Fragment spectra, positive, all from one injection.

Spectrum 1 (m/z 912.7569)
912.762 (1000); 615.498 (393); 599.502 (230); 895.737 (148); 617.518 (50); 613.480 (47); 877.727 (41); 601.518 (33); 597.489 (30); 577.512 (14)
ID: Ion formula probably C57H102NO7+. It comes off at 545 s.
Fragment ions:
  597.489 C39H65O4+
  599.502 C39H67O4+
  601.518 C39H69O4+
  613.480 C39H65O5+
  615.498 C39H67O5+
  617.518 C39H69O5+
  877.727 C57H97O6+ loss of H2O + NH3
  895.737 C57H99O7+ loss of NH3
  912.762 precursor

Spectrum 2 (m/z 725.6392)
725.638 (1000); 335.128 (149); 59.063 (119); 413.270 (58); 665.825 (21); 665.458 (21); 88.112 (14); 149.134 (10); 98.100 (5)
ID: Ion formula C43H85N2O6+; adduct and structure open. This ion alone may not settle the call. It comes off at 546 s.

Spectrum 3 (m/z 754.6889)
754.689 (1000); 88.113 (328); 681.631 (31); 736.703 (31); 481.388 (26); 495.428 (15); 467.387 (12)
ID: Ion formula probably C46H92NO6+. Likely class: Glycerolipids. This scan alone may not settle the call. It comes off at 546 s.

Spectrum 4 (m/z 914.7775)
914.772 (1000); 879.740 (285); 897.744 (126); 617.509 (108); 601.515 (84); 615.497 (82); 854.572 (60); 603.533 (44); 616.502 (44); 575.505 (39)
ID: Losses from the precursor: H2O + NH3 to 879.740. It comes off at 550 s.

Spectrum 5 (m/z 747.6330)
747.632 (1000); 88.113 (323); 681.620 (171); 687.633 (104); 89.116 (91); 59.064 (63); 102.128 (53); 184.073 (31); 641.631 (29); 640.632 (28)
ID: Low-mass fragments fit 102.128 C6H16N+, 88.113 C5H14N+. It comes off at 551 s.

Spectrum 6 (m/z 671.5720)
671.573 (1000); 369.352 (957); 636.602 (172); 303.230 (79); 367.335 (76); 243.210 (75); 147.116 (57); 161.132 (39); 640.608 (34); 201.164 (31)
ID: Probably CE 20:5, C47H74O2, as [M+H]+. It comes off at 554 s.
Fragment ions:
  161.132 C12H17+
  243.210 C18H27+
  367.335 C27H43+
  369.352 C27H45+
  671.573 precursor

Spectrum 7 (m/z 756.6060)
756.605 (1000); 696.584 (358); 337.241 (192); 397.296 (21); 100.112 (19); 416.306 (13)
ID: Losses from the precursor: C2H4O2 to 696.584. Low-mass fragments fit 100.112 C6H14N+. It comes off at 555 s.

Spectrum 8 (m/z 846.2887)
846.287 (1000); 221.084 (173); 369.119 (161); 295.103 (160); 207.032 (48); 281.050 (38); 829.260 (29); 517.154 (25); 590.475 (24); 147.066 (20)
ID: Reads as siloxane background ion. It comes off at 564 s.

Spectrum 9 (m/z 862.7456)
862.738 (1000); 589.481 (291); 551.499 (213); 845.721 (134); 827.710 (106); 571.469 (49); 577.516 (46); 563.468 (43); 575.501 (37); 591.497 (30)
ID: Losses from the precursor: NH3 to 845.721, H2O + NH3 to 827.710. It comes off at 567 s.

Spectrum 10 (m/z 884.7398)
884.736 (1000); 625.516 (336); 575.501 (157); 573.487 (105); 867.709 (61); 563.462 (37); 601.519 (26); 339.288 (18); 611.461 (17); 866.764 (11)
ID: Ion formula probably C55H98NO7+. It comes off at 571 s.
Fragment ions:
  339.288 C21H39O3+
  573.487 C37H65O4+
  575.501 C37H67O4+
  601.519 C39H69O4+
  625.516 C41H69O4+
  867.709 C55H95O7+ loss of NH3
  884.736 precursor

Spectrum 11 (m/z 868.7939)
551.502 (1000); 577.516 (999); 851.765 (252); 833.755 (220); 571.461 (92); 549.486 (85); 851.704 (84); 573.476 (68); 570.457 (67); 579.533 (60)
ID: Ion C53H106NO7+, likely [M+NH4]+ of C53H102O7; structure open. It comes off at 574 s.

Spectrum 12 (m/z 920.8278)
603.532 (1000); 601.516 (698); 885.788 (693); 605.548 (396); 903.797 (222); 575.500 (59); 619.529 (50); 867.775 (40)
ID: Ion formula probably C57H110NO7+. It comes off at 580 s.
Fragment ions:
  603.532 C39H71O4+
  605.548 C39H73O4+
  619.529 C39H71O5+
  867.775 C57H103O5+ loss of 2 H2O + NH3
  885.788 C57H105O6+ loss of H2O + NH3
  903.797 C57H107O7+ loss of NH3

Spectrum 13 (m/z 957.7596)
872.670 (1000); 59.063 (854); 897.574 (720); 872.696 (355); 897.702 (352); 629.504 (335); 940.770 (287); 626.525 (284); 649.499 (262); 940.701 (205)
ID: Ion formula probably C61H101N2O6+. This ion alone may not settle the call. It comes off at 580 s.
Fragment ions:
  629.504 C42H65N2O2+
  649.499 C41H65N2O4+
  872.670 C55H88N2O6+•
  872.696 C60H90NO3+ loss of CH11NO3
  897.702 C59H93O6+ loss of C2H8N2
  940.770 C61H100N2O5+•

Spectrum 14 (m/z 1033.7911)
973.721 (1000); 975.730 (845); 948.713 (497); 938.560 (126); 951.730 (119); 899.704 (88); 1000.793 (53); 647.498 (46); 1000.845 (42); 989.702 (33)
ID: Ion formula probably C67H105N2O6+. This ion alone may not settle the call. It comes off at 591 s.
Fragment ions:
  948.713 C62H94NO6+ loss of C5H11N
  951.730 C65H95N2O3+ loss of C2H10O3
  973.721 C64H95NO6+•
  975.730 C64H97NO6+•

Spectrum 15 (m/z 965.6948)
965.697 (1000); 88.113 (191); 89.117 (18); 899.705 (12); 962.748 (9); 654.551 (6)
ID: Ion formula probably C61H98KO6+. This ion alone may not settle the call. It comes off at 598 s.

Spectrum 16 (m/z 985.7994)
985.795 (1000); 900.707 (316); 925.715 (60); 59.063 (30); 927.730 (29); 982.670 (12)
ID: Ion formula probably C63H105N2O6+. This ion alone may not settle the call. It comes off at 598 s.
Fragment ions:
  900.707 C58H94NO6+ loss of C5H11N
  925.715 C60H95NO6+•
  985.795 precursor

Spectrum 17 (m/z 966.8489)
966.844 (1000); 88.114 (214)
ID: Ion formula probably C62H112NO6+. This scan alone may not settle the call. It comes off at 603 s.

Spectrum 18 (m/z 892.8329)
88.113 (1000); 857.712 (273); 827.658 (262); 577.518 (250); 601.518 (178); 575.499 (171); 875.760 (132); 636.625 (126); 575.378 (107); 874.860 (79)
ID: Ion formula probably C56H110NO6+. Likely class: Glycerolipids. This scan alone may not settle the call. It comes off at 620 s.
Fragment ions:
  577.518 C37H69O4+
  636.625 C41H82NO3+

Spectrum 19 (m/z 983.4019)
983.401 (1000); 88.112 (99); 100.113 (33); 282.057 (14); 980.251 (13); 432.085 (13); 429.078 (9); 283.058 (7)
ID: Low-mass fragments fit 100.113 C6H14N+, 88.112 C5H14N+. It comes off at 629 s.

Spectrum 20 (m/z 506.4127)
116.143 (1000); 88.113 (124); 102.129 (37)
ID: Low-mass fragments fit 116.143 C7H18N+, 88.113 C5H14N+. It comes off at 630 s.

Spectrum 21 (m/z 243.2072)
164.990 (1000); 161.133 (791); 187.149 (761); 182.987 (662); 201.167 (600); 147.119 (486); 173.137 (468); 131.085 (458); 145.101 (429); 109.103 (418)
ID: Not annotated. It comes off at 632 s.

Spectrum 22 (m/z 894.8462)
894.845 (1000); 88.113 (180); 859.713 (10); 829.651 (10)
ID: Ion formula C56H112NO6+; adduct and structure open. This scan alone may not settle the call. It comes off at 633 s.

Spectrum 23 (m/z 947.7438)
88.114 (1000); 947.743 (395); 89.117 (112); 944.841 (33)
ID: Ion formula probably C59H104KO6+. This ion alone may not settle the call. It comes off at 634 s.

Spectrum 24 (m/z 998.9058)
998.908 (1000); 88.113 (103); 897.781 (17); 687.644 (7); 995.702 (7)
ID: Ion formula probably C64H120NO6+. This scan alone may not settle the call. It comes off at 642 s.

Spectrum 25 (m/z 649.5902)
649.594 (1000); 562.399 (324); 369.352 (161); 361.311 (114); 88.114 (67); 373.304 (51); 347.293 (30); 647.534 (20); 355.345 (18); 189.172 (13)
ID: Ion formula C45H77O2+; adduct and structure open. This scan alone may not settle the call. It comes off at 645 s.

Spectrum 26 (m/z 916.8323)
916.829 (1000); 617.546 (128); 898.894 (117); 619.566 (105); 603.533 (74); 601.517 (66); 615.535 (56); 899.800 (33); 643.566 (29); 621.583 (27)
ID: Ion formula C58H110NO6+; adduct and structure open. Likely class: Glycerolipids. It comes off at 647 s.
Fragment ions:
  601.517 C39H69O4+
  603.533 C39H71O4+
  615.535 C40H71O4+
  619.566 C40H75O4+
  621.583 C40H77O4+
  643.566 C42H75O4+
  916.829 precursor

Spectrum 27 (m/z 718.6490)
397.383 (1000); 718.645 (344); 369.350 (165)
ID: [M+NH4]+ of C49H80O2; a weak lead is SE 29:1/20:4, CCC=CCC=CCC=CCC=CCCCCCCC(=O)OC1CCC2(C)C(=CCC3C2CCC2(C)C(C(C)CCC(CC)C(C)C)CCC32)C1 or something close to it. Likely class: Steroids and steroid derivatives. It comes off at 650 s.
Fragment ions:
  369.350 C27H45+
  397.383 C29H49+
  718.645 precursor
Ranked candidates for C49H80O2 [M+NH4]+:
  SE 29:1/20:4, CCC=CCC=CCC=CCC=CCCCCCCC(=O)OC1CCC2(C)C(=CCC3C2CCC2(C)C(C(C)CCC(CC)C(C)C)CCC32)C1, p=62%
  CCCCCC=CC=CC=CC=CCCCCCCCC(=O)OC1CCC2(C)C(=CCC3C2CCC2(C)C(C(C)CCC(C)C(C)C)CCC32)C1, p=3%
  not listed, p=35%

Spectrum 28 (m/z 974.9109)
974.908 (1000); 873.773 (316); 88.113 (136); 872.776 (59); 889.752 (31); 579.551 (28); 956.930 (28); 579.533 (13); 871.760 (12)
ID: Ion formula probably C62H120NO6+. This scan alone may not settle the call. It comes off at 652 s.

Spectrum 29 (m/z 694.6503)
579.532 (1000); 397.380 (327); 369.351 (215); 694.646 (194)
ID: Ion formula probably C47H84NO2+. This scan alone may not settle the call. It comes off at 659 s.

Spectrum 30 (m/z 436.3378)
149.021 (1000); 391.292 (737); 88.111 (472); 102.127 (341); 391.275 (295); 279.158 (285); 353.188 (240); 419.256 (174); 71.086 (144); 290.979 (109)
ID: Low-mass fragments fit 102.127 C6H16N+, 88.111 C5H14N+, 71.086 C5H11+. It comes off at 668 s.

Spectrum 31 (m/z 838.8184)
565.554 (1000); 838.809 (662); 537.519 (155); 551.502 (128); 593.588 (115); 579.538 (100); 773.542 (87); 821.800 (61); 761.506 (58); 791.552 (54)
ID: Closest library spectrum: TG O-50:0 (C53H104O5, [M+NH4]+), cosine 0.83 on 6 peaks; too weak to name it. It comes off at 671 s.

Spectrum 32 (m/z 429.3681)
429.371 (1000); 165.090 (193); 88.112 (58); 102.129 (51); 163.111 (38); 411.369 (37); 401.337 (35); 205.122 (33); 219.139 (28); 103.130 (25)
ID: Losses from the precursor: C2H4 to 401.337. Low-mass fragments fit 102.129 C6H16N+, 88.112 C5H14N+. It comes off at 683 s.

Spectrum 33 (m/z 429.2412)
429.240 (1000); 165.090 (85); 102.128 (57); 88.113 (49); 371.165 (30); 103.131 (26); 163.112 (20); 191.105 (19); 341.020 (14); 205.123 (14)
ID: Low-mass fragments fit 102.128 C6H16N+, 88.113 C5H14N+. It comes off at 694 s.

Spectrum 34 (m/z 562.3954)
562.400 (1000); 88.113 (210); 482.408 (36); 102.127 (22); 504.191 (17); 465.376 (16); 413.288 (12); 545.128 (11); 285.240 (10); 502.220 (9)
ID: Low-mass fragments fit 102.127 C6H16N+, 88.113 C5H14N+. It comes off at 715 s.

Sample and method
Species: Rattus norvegicus
Method: RP LC-QTOF
Treatment: untrained control
Strain: low capacity runner (LCR)
Time: 126 week of age
Sex: Male
Material: plasma
Project: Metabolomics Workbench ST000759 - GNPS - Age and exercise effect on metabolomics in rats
Tags: Metabolomics Workbench, ST000759, MS analysis
Accession: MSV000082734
